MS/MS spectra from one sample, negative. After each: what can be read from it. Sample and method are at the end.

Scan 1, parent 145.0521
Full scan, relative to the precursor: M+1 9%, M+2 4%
118.0407 100 C6H4N3- (HCN lost)
145.0522 51 precursor
75.9139 22
43.4367 21
88.8189 19
47.3063 19
Assignment: Likely formula C7H6N4 ([M-H]-, ion C7H5N4-). This scan alone may not settle the call. Estimated probability 0.88. Retention 18.8 min. Collision energy 77.

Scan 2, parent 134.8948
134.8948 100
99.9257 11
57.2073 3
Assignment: Reads as inorganic or metal-containing ion. This scan alone may not settle the call. Estimated probability 0.78. Retention 18.8 min. Collision energy 77.

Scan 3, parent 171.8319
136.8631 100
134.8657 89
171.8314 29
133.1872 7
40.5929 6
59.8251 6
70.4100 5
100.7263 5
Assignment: Reads as inorganic or metal-containing ion. This scan alone may not settle the call. Estimated probability 0.78. Retention 18.7 min. Collision energy 77.

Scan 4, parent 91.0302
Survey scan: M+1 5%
91.0303 100 precursor
50.0037 31 C3N- (C2H3N lost)
64.0195 8 C4H2N- (HCN lost)
69.6228 8
69.3571 7
43.1105 7
Assignment: Likely formula C5H4N2 ([M-H]-, ion C5H3N2-). Estimated probability 0.98. Retention 18.8 min. Collision energy 77.
Chance of each structure for C5H4N2 [M-H]-: Pyrrole-2-carbonitrile, N#Cc1ccc[nH]1 0.11; 1H-pyrrole-3-carbonitrile, N#Cc1cc[nH]c1 0.07; pent-2-enedinitrile, N#CC=CCC#N 0.03; not listed 0.79

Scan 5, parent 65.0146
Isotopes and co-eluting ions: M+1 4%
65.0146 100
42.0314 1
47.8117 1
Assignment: Composition C3HN2-; not identified further. This scan alone may not settle the call. Retention 18.8 min. Collision energy 77.

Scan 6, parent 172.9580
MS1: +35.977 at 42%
154.9475 100 C2H3O4S2- (H2O lost)
76.9702 27 CHO2S- (CH4O3S lost)
67.2142 4
172.9591 4 precursor
105.1854 4
102.2839 3
73.1447 3
103.5522 3
141.3727 3
47.7004 3
Assignment: Tentative composition C2H5O5S2-. This scan alone may not settle the call. Estimated probability 0.87. Retention 18.8 min. Collision energy 77.

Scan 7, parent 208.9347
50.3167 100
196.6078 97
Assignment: Tentative composition C2H6ClO5S2-. This ion alone may not settle the call. Some main peaks are unassigned, so the spectrum may be mixed. Retention 18.7 min. Collision energy 77.

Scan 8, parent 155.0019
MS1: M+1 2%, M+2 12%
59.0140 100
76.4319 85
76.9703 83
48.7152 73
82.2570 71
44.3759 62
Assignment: Tentative composition C3H7O5S-. Retention 18.8 min. Collision energy 77.

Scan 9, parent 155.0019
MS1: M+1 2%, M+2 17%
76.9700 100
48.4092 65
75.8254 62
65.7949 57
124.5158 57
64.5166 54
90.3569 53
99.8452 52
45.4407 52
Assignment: Composition C3H7O5S-; not identified further. This scan alone may not settle the call. Retention 18.7 min. Collision energy 77.

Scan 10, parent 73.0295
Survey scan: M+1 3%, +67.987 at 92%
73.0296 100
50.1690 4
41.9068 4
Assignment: Composition C3H5O2-; not identified further. This scan alone may not settle the call. Retention 18.8 min. Collision energy 77.

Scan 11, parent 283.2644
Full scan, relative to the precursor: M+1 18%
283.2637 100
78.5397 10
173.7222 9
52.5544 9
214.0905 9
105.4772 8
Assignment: Tentative composition C18H35O2-. This scan alone may not settle the call. Retention 18.7 min. Collision energy 77.

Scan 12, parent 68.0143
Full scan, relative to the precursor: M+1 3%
68.0143 100 precursor
50.0037 54 C3N- (H2O lost)
48.4746 6
54.8073 5
Assignment: Likely formula C3H3NO ([M-H]-, ion C3H2NO-). This scan alone may not settle the call. Estimated probability 0.84. Retention 18.8 min. Collision energy 77.

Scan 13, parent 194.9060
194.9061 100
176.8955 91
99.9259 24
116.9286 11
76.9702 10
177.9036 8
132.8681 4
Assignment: Reads as inorganic or metal-containing ion. Estimated probability 0.80. Retention 18.7 min. Collision energy 77.

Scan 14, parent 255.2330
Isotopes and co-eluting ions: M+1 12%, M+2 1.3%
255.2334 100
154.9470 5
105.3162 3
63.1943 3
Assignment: Composition C16H31O2-; not identified further. This scan alone may not settle the call. Retention 18.8 min. Collision energy 77.

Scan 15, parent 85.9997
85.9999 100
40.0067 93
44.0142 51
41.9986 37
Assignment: Tentative composition CN3O2-. Retention 18.8 min. Collision energy 77.

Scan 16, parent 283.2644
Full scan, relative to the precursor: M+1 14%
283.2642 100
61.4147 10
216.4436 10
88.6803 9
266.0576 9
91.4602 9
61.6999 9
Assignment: Composition C18H35O2-; not identified further. This scan alone may not settle the call. Retention 18.8 min. Collision energy 77.

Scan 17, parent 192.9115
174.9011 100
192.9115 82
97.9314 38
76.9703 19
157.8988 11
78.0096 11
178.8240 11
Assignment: Reads as inorganic or metal-containing ion. This scan alone may not settle the call. Estimated probability 0.78. Retention 18.7 min. Collision energy 77.

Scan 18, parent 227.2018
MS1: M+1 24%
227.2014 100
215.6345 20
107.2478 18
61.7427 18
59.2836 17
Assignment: Composition C14H27O2-; not identified further. This scan alone may not settle the call. Retention 18.7 min. Collision energy 77.

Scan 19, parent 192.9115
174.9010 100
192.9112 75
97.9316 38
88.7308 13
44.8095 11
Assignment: Reads as inorganic or metal-containing ion. This scan alone may not settle the call. Estimated probability 0.78. Retention 18.8 min. Collision energy 77.

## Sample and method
Sample origin: Escherichia coli
Acquired on: Thermo Orbitrap Exploris 240
Preparation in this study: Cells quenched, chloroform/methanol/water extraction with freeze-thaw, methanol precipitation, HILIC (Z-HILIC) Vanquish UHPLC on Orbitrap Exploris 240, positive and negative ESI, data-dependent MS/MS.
Treatment: untreated growth control
Material: bacterial cell pellet
Time: 4 h
Strain: clinical isolate
Dataset: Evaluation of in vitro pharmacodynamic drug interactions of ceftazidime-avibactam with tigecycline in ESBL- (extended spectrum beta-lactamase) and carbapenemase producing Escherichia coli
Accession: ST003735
